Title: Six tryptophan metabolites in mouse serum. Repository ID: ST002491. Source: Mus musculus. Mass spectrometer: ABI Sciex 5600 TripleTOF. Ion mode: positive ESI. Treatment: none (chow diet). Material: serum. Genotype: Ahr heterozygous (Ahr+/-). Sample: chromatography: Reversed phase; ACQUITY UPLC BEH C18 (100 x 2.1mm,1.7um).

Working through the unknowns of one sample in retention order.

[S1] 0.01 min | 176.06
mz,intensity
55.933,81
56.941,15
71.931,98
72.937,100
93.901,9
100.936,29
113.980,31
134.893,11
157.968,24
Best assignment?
Likely inorganic or metal-containing ion. A better scan would help confirm this. Confidence 0.78.

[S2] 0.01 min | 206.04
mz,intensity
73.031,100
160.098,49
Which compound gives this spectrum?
Likely inorganic or metal-containing ion. A better scan would help confirm this. Confidence 0.78.

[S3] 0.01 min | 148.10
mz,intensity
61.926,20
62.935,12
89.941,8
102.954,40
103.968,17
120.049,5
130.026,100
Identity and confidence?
Likely inorganic or metal-containing ion. A better scan would help confirm this. Confidence 0.78.

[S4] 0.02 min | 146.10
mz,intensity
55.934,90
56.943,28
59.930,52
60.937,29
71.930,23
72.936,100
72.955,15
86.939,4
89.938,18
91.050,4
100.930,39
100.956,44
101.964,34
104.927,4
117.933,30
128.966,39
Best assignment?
Likely inorganic or metal-containing ion. Confidence 0.80.

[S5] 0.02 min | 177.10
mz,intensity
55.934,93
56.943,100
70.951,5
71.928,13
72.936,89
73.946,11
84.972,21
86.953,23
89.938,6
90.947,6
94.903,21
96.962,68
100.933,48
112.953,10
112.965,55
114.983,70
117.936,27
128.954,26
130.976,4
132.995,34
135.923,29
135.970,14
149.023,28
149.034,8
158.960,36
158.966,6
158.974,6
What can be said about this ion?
Likely inorganic or metal-containing ion. Confidence 0.80.

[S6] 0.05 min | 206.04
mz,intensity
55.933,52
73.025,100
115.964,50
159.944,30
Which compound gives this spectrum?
Likely inorganic or metal-containing ion. A better scan would help confirm this. Confidence 0.78.

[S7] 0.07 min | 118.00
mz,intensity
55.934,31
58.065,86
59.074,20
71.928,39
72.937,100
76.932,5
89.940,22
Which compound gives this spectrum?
Likely inorganic or metal-containing ion. Confidence 0.80.

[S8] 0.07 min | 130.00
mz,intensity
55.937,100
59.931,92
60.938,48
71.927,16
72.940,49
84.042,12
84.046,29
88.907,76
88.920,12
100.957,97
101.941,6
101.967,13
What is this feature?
Likely inorganic or metal-containing ion. Confidence 0.80.

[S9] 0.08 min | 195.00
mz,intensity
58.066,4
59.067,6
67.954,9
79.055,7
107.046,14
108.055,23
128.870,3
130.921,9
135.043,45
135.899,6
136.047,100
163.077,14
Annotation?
Likely inorganic or metal-containing ion. A better scan would help confirm this. Confidence 0.78.

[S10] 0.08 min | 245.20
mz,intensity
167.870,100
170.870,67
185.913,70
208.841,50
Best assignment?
Likely inorganic or metal-containing ion. A better scan would help confirm this. Confidence 0.78.

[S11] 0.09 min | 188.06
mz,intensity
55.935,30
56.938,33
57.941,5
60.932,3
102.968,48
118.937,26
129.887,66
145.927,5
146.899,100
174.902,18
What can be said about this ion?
Likely inorganic or metal-containing ion. A better scan would help confirm this. Confidence 0.78.

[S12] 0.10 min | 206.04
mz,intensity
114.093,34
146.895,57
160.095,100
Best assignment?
Likely inorganic or metal-containing ion. A better scan would help confirm this. Confidence 0.78.

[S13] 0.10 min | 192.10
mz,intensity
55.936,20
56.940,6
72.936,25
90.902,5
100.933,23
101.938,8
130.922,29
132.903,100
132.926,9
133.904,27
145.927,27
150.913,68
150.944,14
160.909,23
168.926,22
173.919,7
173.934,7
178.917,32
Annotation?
Likely inorganic or metal-containing ion. Confidence 0.80.

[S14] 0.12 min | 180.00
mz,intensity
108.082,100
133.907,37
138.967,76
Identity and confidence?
Likely inorganic or metal-containing ion. A better scan would help confirm this. Confidence 0.78.

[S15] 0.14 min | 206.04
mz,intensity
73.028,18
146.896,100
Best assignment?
Likely inorganic or metal-containing ion. A better scan would help confirm this. Confidence 0.78. The spectrum may be mixed.

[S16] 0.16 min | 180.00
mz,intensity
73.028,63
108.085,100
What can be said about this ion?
Likely inorganic or metal-containing ion. A better scan would help confirm this. Confidence 0.78.

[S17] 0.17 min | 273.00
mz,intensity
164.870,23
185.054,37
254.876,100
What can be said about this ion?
Likely inorganic or metal-containing ion. A better scan would help confirm this. Confidence 0.78.

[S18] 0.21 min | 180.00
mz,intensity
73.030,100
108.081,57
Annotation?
Likely inorganic or metal-containing ion. A better scan would help confirm this. Confidence 0.78.

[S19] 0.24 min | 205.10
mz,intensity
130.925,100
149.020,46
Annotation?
Likely inorganic or metal-containing ion. A better scan would help confirm this. Confidence 0.78.
